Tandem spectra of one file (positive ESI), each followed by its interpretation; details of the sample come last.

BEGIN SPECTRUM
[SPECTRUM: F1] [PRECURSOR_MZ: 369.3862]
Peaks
[369.3824, 100] precursor
[367.3163, 2]
[351.2536, 1]
[333.2210, 2]
[326.3296, 2]
[325.3235, 12] C20H41N2O+ (C3H8 lost)
[324.3255, 45] C21H42NO+ (C2H7N lost)
[317.2499, 1]
[309.2713, 1]
[279.0597, 1]
[264.1935, 1]
[261.1161, 1]
[203.0759, 1]
[159.1117, 1]
[135.1158, 1]
[132.0434, 3]
[116.0587, 1]
[115.0572, 2]
[109.0969, 2]
[107.0785, 1]
[102.0449, 1]
[95.0775, 3]
END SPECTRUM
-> Likely Stearamidopropyl dimethylamine, CCCCCCCCCCCCCCCCCC(=O)NCCCN(C)C or a close isomer (C23H48N2O, [M+H]+). RT = 22.1 min.
Chance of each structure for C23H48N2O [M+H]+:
Stearamidopropyl dimethylamine, CCCCCCCCCCCCCCCCCC(=O)NCCCN(C)C 0.77
none of these 0.23

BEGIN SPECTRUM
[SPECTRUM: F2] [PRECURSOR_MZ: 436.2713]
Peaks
[403.1832, 3]
[389.1494, 3]
[385.2741, 3]
[370.2244, 2]
[355.2561, 6]
[332.1920, 2]
[310.1665, 2]
[283.1332, 2]
[279.1537, 6]
[278.1398, 17] C15H20NO4+
[265.0408, 2]
[260.1444, 2]
[128.1158, 7]
[127.1096, 100] C8H15O+
[110.1009, 3]
[109.0996, 91] C8H13+
END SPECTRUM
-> Tentative composition C24H38NO6+. RT = 22.3 min

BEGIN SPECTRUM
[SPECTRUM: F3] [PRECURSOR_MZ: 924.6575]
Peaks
[912.5615, 35]
[910.0452, 33]
[648.3453, 31]
[648.2287, 32]
[647.3265, 33]
[549.1327, 34]
[500.1368, 31]
[479.2289, 33]
[412.1639, 32]
[371.1681, 62] C18H27O8+
[370.1933, 37]
[364.1882, 31]
[355.2735, 30]
[353.2226, 30]
[351.1356, 49]
[338.0973, 30]
[336.2369, 41] C16H34NO6+
[335.1447, 51]
[323.1527, 100]
[314.3840, 40]
[299.2560, 31] C18H35O3+
[261.0859, 42] C11H18O5P+
END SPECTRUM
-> Tentative composition C48H95NO13P+. RT = 22.7 min

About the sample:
Source: Streptomyces
MS platform: micrOTOF-Q II
Study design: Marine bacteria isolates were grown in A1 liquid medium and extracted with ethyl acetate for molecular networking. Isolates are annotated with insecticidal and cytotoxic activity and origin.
Extract: ethyl acetate
Medium: A1 liquid medium
Material: bacterial culture extract
Method: C18 reverse phase, ESI positive, micrOTOF-Q II
Insecticidal activity class: A
Data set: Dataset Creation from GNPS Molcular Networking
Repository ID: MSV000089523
